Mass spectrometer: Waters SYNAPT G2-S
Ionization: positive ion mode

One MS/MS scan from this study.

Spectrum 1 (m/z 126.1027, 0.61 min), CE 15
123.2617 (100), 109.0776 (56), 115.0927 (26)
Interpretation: Best ion formula, uncertain: C6H12N3+. Possibly formed in the source. Some main peaks are unassigned, so the spectrum may be mixed. The spectrum may be mixed.
